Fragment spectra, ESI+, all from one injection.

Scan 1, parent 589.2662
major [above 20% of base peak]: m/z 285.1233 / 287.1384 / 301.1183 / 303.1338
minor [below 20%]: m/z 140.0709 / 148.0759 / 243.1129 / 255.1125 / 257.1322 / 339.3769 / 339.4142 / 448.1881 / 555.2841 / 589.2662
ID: Likely formula C32H36N4O7 ([M+H]+, ion C32H37N4O7+). Likely class: Tetrapyrroles and derivatives. RT = 5.4 min.
Assigned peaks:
  m/z 589.2662 C32H37N4O7+ (precursor)
  m/z 448.1881 C25H26N3O5+
  m/z 303.1338 C16H19N2O4+
  m/z 301.1183 C16H17N2O4+
  m/z 287.1384 C16H19N2O3+
  m/z 285.1233 C16H17N2O3+
  m/z 243.1129 C14H15N2O2+
  m/z 148.0759 C9H10NO+
  m/z 140.0709 C7H10NO2+

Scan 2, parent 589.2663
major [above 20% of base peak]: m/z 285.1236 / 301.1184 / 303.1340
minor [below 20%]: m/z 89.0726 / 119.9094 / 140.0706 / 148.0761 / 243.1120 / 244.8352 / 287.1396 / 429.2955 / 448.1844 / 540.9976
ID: Likely formula C32H36N4O7 ([M+H]+, ion C32H37N4O7+). Likely class: Tetrapyrroles and derivatives. RT = 5.3 min.
Assigned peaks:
  m/z 303.1340 C16H19N2O4+
  m/z 301.1184 C16H17N2O4+
  m/z 287.1396 C16H19N2O3+
  m/z 285.1236 C16H17N2O3+
  m/z 148.0761 C9H10NO+
  m/z 140.0706 C7H10NO2+

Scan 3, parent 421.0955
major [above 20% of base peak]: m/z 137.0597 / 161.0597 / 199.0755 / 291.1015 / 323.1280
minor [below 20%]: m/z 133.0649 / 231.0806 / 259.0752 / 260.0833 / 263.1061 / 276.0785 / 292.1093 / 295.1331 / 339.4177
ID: Best ion formula, uncertain: C20H21O8S+. RT = 5.3 min.
Assigned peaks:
  m/z 323.1280 C20H19O4+ loss of H2O4S
  m/z 295.1331 C19H19O3+
  m/z 291.1015 C19H15O3+
  m/z 263.1061 C18H15O2+
  m/z 259.0752 C18H11O2+
  m/z 231.0806 C17H11O+
  m/z 199.0755 C13H11O2+
  m/z 161.0597 C10H9O2+
  m/z 137.0597 C8H9O2+
  m/z 133.0649 C9H9O+

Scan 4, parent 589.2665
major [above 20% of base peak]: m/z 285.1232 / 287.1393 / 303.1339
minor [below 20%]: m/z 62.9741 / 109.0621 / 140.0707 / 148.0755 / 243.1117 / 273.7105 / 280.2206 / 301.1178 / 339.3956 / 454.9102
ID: Likely formula C32H36N4O7 ([M+H]+, ion C32H37N4O7+). Likely class: Tetrapyrroles and derivatives. RT = 5.6 min.
Assigned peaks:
  m/z 303.1339 C16H19N2O4+
  m/z 301.1178 C16H17N2O4+
  m/z 287.1393 C16H19N2O3+
  m/z 285.1232 C16H17N2O3+
  m/z 148.0755 C9H10NO+
  m/z 140.0707 C7H10NO2+

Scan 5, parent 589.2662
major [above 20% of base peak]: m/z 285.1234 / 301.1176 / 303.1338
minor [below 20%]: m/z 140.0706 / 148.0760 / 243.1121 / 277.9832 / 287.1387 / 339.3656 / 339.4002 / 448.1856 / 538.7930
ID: Likely formula C32H36N4O7 ([M+H]+, ion C32H37N4O7+). Likely class: Tetrapyrroles and derivatives. RT = 5.4 min.
Assigned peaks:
  m/z 303.1338 C16H19N2O4+
  m/z 287.1387 C16H19N2O3+
  m/z 285.1234 C16H17N2O3+
  m/z 243.1121 C14H15N2O2+
  m/z 148.0760 C9H10NO+
  m/z 140.0706 C7H10NO2+

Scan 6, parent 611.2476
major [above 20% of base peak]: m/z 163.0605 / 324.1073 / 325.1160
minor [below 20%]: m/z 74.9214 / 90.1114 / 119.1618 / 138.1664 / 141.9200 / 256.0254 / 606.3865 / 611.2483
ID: Likely formula C32H36N4O7 ([M+Na]+, ion C32H36N4NaO7+). Another ion of the same compound would help confirm this. RT = 5.2 min.
Assigned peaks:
  m/z 611.2483 C32H36N4NaO7+ (precursor)
  m/z 325.1160 C16H18N2NaO4+
  m/z 324.1073 C15H18NO7+
  m/z 163.0605 C6H11O5+

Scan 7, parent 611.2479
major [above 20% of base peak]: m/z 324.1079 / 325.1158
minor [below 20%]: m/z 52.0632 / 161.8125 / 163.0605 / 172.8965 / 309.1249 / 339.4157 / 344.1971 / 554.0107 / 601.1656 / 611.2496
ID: Likely formula C32H36N4O7 ([M+Na]+, ion C32H36N4NaO7+). Another ion of the same compound would help confirm this. RT = 5.2 min.
Assigned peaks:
  m/z 611.2496 C32H36N4NaO7+ (precursor)
  m/z 325.1158 C16H18N2NaO4+
  m/z 324.1079 C15H18NO7+
  m/z 163.0605 C6H11O5+

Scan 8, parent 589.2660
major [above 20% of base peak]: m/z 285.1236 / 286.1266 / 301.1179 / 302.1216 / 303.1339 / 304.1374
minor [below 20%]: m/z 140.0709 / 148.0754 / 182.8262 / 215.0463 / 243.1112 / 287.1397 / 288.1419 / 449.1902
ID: Likely formula C32H36N4O7 ([M+H]+, ion C32H37N4O7+). This scan alone may not settle the call. RT = 5.2 min.
Assigned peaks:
  m/z 304.1374 C11H20N4O6+•
  m/z 303.1339 C16H19N2O4+
  m/z 302.1216 C11H18N4O6+•
  m/z 301.1179 C16H17N2O4+
  m/z 287.1397 C16H19N2O3+
  m/z 286.1266 C11H18N4O5+•
  m/z 285.1236 C16H17N2O3+
  m/z 215.0463 C11H7N2O3+
  m/z 148.0754 C9H10NO+
  m/z 140.0709 C7H10NO2+

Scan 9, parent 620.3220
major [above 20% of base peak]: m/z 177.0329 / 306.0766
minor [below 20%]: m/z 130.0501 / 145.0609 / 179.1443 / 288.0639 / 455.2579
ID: Small ions: 145.0609 C5H9N2O3+, 130.0501 C5H8NO3+. Formula: undetermined. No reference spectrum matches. RT = 5.5 min

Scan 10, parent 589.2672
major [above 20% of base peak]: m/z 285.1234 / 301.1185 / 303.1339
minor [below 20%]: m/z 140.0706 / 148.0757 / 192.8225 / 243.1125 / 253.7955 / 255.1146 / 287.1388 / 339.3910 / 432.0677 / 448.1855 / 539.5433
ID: Likely formula C32H36N4O7 ([M+H]+, ion C32H37N4O7+). Likely class: Tetrapyrroles and derivatives. RT = 5.2 min.
Assigned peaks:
  m/z 303.1339 C16H19N2O4+
  m/z 301.1185 C16H17N2O4+
  m/z 287.1388 C16H19N2O3+
  m/z 285.1234 C16H17N2O3+
  m/z 243.1125 C14H15N2O2+
  m/z 148.0757 C9H10NO+
  m/z 140.0706 C7H10NO2+

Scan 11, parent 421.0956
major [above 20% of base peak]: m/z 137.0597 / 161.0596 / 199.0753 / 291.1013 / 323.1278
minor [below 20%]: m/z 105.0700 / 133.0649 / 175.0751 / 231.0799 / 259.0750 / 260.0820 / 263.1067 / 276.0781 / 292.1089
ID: Best ion formula, uncertain: C20H21O8S+. RT = 5.3 min.
Assigned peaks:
  m/z 323.1278 C20H19O4+ loss of H2O4S
  m/z 291.1013 C19H15O3+
  m/z 263.1067 C18H15O2+
  m/z 259.0750 C18H11O2+
  m/z 231.0799 C17H11O+
  m/z 199.0753 C13H11O2+
  m/z 161.0596 C10H9O2+
  m/z 137.0597 C8H9O2+
  m/z 133.0649 C9H9O+

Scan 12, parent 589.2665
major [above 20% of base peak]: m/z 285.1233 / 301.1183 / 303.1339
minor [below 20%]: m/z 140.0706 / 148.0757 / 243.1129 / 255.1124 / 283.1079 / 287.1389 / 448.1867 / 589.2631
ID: Likely formula C32H36N4O7 ([M+H]+, ion C32H37N4O7+). Likely class: Tetrapyrroles and derivatives. RT = 5.2 min.
Assigned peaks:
  m/z 589.2631 C32H37N4O7+ (precursor)
  m/z 448.1867 C25H26N3O5+
  m/z 303.1339 C16H19N2O4+
  m/z 301.1183 C16H17N2O4+
  m/z 287.1389 C16H19N2O3+
  m/z 285.1233 C16H17N2O3+
  m/z 243.1129 C14H15N2O2+
  m/z 148.0757 C9H10NO+
  m/z 140.0706 C7H10NO2+

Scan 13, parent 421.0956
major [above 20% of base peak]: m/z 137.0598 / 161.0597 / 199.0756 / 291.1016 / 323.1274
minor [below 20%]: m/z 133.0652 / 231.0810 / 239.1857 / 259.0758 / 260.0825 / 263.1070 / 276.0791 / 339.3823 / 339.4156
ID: Best ion formula, uncertain: C20H21O8S+. RT = 5.3 min.
Assigned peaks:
  m/z 323.1274 C20H19O4+ loss of H2O4S
  m/z 291.1016 C19H15O3+
  m/z 263.1070 C18H15O2+
  m/z 259.0758 C18H11O2+
  m/z 231.0810 C17H11O+
  m/z 199.0756 C13H11O2+
  m/z 161.0597 C10H9O2+
  m/z 137.0598 C8H9O2+
  m/z 133.0652 C9H9O+

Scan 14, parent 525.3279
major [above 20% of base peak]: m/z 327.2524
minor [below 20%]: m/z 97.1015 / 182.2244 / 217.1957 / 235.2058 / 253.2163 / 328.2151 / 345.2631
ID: Tentatively the lipid MGMG 16:0;O2 (C25H48O11, [M+H]+). RT = 5.5 min.
Assigned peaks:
  m/z 345.2631 C19H37O5+
  m/z 327.2524 C19H35O4+
  m/z 253.2163 C16H29O2+
  m/z 235.2058 C16H27O+
  m/z 217.1957 C16H25+
  m/z 97.1015 C7H13+

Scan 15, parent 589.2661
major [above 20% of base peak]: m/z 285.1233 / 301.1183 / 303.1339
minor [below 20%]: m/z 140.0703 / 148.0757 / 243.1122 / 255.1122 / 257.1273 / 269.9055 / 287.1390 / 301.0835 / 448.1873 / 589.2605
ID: Likely formula C32H36N4O7 ([M+H]+, ion C32H37N4O7+). Likely class: Tetrapyrroles and derivatives. RT = 5.4 min.
Assigned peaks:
  m/z 589.2605 C32H37N4O7+ (precursor)
  m/z 448.1873 C25H26N3O5+
  m/z 303.1339 C16H19N2O4+
  m/z 301.1183 C16H17N2O4+
  m/z 287.1390 C16H19N2O3+
  m/z 285.1233 C16H17N2O3+
  m/z 243.1122 C14H15N2O2+
  m/z 148.0757 C9H10NO+
  m/z 140.0703 C7H10NO2+

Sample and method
Source: Bauhinia tomentosa
Instrument: Orbitrap Fusion
Study design: Methanolic extracts of three plant species known to produce the moroidin peptide were analysed by mass spectrometry. The design compares different species and tissues rather than treatments.
Preparation in this study: Methanolic extracts of plant tissue analysed on an Orbitrap Fusion mass spectrometer.
Sample metadata: material: seed; method: Orbitrap Fusion; extract: methanol
Dataset: Moroidin producing plant extracts
